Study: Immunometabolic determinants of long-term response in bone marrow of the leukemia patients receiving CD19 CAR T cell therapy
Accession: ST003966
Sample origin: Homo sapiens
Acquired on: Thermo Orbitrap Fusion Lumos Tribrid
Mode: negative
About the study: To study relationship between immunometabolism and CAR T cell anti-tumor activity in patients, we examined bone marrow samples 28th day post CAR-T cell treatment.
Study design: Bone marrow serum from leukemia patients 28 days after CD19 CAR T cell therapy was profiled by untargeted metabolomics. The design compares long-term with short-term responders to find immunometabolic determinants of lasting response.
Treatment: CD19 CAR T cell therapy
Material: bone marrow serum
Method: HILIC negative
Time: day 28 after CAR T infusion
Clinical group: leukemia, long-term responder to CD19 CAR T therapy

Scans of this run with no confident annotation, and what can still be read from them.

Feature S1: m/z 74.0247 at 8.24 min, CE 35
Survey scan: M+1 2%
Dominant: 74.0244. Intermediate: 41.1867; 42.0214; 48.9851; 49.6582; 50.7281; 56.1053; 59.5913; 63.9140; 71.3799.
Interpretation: Best ion formula, uncertain: C2H4NO2-.

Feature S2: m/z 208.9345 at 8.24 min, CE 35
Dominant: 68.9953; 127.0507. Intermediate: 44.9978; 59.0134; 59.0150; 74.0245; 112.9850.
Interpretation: No confident formula. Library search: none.

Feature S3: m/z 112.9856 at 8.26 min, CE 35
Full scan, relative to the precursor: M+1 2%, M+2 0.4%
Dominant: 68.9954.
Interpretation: Likely Trifluoroacetic acid, O=C(O)C(F)(F)F (C2HF3O2, [M-H]-). Likely class: Carboxylic acids and derivatives. This scan alone may not settle the call. (p = 0.78).
Ranked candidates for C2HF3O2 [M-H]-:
  Trifluoroacetic acid, O=C(O)C(F)(F)F, p=0.78
  none of these, p=0.22
Fragment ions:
  68.9954 CF3-

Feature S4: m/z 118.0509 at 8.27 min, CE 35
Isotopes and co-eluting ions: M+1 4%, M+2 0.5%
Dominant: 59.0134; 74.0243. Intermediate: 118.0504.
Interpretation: [M-H]- of C4H9NO3; best candidate, uncertain: threonine, CC(O)C(N)C(=O)O. (p = 0.70).
Ranked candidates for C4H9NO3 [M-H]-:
  threonine, CC(O)C(N)C(=O)O, p=0.70
  none of these, p=0.30
Fragment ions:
  59.0134 C2H3O2-
  74.0243 C2H4NO2-
  118.0504 C4H8NO3- (precursor)

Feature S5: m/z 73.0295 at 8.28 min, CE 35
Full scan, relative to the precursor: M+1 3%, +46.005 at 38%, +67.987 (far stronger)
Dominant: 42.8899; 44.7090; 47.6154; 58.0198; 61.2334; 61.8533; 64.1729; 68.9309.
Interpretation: Composition C3H5O2-; not identified further. This scan alone may not settle the call. Much of the strong signal is not assigned to this ion.

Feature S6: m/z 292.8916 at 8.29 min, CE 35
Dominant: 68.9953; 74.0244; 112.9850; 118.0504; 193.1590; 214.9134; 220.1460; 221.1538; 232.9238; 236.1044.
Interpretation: Low-mass fragments fit 74.0244 C2H4NO2-. Possible markers: 74.0244 (glycinate). No confident formula. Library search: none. The spectrum may be mixed.

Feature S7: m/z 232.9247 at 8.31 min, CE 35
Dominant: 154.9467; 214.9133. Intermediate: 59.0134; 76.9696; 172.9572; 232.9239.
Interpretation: Reads as inorganic or metal-containing ion. (p = 0.80)

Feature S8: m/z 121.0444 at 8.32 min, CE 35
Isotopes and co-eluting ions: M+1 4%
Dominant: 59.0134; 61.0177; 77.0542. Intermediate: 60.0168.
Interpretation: Losses from the precursor: CO2 to 77.0542. No confident formula. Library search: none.

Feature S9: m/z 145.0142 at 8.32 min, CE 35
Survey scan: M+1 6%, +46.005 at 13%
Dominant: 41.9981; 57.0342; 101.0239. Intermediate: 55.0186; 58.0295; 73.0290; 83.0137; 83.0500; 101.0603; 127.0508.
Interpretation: [M-H]- of C5H6O5; best candidate, uncertain: Alpha-ketoglutaric acid, O=C(O)CCC(=O)C(=O)O. (p = 0.64).
Ranked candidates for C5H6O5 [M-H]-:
  Alpha-ketoglutaric acid, O=C(O)CCC(=O)C(=O)O, p=0.64
  3-hydroxypent-2-enedioic acid, O=C(O)C=C(O)CC(=O)O, p=0.14
  none of these, p=0.22
Fragment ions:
  55.0186 C3H3O-
  57.0342 C3H5O-
  73.0290 C3H5O2-
  83.0137 C4H3O2-
  101.0239 C4H5O3-

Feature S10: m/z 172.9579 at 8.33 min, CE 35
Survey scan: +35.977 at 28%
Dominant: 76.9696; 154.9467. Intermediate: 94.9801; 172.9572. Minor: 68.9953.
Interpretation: Reads as inorganic or metal-containing ion. (p = 0.80)

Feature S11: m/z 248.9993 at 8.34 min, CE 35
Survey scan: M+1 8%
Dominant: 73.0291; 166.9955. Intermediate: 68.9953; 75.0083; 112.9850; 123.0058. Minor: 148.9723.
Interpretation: Low-mass fragments fit 75.0083 C2H3O3-. No confident formula. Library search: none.

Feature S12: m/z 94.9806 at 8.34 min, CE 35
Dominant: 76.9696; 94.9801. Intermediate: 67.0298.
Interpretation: Reads as inorganic or metal-containing ion. This scan alone may not settle the call. (p = 0.78)

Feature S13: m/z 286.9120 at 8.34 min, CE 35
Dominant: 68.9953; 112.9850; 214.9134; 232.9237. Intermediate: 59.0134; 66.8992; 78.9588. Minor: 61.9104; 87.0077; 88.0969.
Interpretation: Reads as inorganic or metal-containing ion. (p = 0.80)

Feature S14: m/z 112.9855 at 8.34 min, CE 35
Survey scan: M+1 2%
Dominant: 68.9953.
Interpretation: [M-H]- of C2HF3O2; a weak lead is Trifluoroacetic acid, O=C(O)C(F)(F)F or something close to it. (p = 0.52).
Ranked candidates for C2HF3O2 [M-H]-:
  Trifluoroacetic acid, O=C(O)C(F)(F)F, p=0.49
  none of these, p=0.51
Fragment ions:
  68.9953 CF3-

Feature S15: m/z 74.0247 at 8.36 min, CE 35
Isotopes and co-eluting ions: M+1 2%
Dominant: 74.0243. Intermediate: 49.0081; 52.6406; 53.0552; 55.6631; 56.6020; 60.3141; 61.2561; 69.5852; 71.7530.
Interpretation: Composition C2H4NO2-; not identified further. This scan alone may not settle the call.

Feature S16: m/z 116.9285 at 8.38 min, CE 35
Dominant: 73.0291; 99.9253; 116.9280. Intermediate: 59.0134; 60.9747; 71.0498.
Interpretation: Reads as inorganic or metal-containing ion. This scan alone may not settle the call. (p = 0.78)

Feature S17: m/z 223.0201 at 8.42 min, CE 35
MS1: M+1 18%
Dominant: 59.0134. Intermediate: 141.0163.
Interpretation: Reads as salt cluster ion (C6H9O6Na2-). (p = 0.97)

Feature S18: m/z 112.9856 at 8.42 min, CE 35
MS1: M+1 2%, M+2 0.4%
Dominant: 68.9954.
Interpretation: [M-H]- of C2HF3O2; a weak lead is Trifluoroacetic acid, O=C(O)C(F)(F)F or something close to it. (p = 0.52).
Ranked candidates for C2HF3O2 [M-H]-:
  Trifluoroacetic acid, O=C(O)C(F)(F)F, p=0.49
  none of these, p=0.51
Fragment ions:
  68.9954 CF3-

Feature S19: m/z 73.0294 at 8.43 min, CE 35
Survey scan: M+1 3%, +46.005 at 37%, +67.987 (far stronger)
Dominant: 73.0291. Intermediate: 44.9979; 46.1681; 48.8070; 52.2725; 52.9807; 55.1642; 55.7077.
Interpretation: Composition C3H5O2-; not identified further. This scan alone may not settle the call.

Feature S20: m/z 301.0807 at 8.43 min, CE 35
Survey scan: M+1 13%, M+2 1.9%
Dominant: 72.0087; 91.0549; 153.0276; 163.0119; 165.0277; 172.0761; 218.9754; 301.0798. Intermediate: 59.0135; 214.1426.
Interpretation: [M+Na-2H]- of C13H16N2O5; probably Asp-Phe, NC(CC(=O)O)C(=O)NC(Cc1ccccc1)C(=O)O or a near isomer. This ion alone may not settle the call. (p = 0.86).
Fragment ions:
  59.0135 C2H3O2-
  72.0087 C2H2NO2-
  91.0549 C7H7-
  153.0276 C4H6N2NaO3-
  163.0119 C5H4N2NaO3-
  165.0277 C5H6N2NaO3-
  172.0761 C11H10NO-
  301.0798 C13H14N2NaO5- (precursor)

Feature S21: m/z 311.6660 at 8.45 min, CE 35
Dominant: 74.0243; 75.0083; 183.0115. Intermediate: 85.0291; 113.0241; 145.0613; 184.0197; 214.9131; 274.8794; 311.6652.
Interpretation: Reads as multiply charged ion. This ion alone may not settle the call. (p = 0.90) The spectrum may be mixed.

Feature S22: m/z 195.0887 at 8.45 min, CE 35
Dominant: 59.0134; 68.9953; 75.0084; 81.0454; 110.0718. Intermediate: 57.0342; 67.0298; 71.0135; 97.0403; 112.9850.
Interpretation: Low-mass fragments fit 110.0718 C5H8N3-, 97.0403 C4H5N2O-, 81.0454 C4H5N2-, 75.0084 C2H3O3-, 67.0298 C3H3N2-, 59.0134 C2H3O2-, 57.0342 C3H5O-. No confident formula. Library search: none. The spectrum may be mixed.

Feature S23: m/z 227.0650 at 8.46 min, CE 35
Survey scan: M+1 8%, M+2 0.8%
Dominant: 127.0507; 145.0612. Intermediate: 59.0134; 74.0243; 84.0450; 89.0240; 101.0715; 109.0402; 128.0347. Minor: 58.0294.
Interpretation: Low-mass fragments fit 145.0612 C5H9N2O3-, 128.0347 C5H6NO3-, 127.0507 C5H7N2O2-, 109.0402 C5H5N2O-, 101.0715 C4H9N2O-, 89.0240 C3H5O3-, 84.0450 C4H6NO-, 74.0243 C2H4NO2-, 59.0134 C2H3O2-. No confident formula. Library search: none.

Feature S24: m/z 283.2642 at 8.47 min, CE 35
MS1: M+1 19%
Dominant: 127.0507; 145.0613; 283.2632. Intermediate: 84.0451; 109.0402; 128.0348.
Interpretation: Ion C18H35O2-, likely [M-H]- of C18H36O2; structure open. Much of the strong signal is not assigned to this ion.

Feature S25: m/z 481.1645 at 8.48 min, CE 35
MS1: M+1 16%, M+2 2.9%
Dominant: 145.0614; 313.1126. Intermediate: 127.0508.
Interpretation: Reads as magnesium adduct ion (MgC15H29N4O12-). (p = 0.55)

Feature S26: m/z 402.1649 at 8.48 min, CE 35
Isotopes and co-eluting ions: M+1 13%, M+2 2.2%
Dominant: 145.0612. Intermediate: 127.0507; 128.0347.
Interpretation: Low-mass fragments fit 145.0612 C5H9N2O3-, 128.0347 C5H6NO3-, 127.0507 C5H7N2O2-. No confident formula. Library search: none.

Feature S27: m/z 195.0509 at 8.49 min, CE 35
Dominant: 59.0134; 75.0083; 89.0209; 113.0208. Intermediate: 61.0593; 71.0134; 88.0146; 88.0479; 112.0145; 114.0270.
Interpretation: [M-H]- of C6H12O7; a weak lead is Gluconic acid, O=C(O)C(O)C(O)C(O)C(O)CO or something close to it. Much of the strong signal is not assigned to this ion. The spectrum may be mixed.

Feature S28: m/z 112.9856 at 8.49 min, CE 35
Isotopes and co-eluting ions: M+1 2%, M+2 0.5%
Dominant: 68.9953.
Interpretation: [M-H]- of C2HF3O2; a weak lead is Trifluoroacetic acid, O=C(O)C(F)(F)F or something close to it. Likely class: Carboxylic acids and derivatives. (p = 0.52).
Ranked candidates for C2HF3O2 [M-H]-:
  Trifluoroacetic acid, O=C(O)C(F)(F)F, p=0.49
  none of these, p=0.51
Fragment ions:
  68.9953 CF3-

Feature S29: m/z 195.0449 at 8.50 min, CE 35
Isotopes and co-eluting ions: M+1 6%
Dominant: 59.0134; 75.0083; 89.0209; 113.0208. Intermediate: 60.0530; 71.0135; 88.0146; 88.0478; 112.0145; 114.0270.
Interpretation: Low-mass fragments fit 75.0083 C2H3O3-, 71.0135 C3H3O2-, 59.0134 C2H3O2-. No confident formula. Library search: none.

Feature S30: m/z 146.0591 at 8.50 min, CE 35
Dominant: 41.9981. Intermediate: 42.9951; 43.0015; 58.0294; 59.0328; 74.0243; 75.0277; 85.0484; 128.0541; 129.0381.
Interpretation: Low-mass fragments fit 58.0294 C2H4NO-. No confident formula. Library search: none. The spectrum may be mixed.
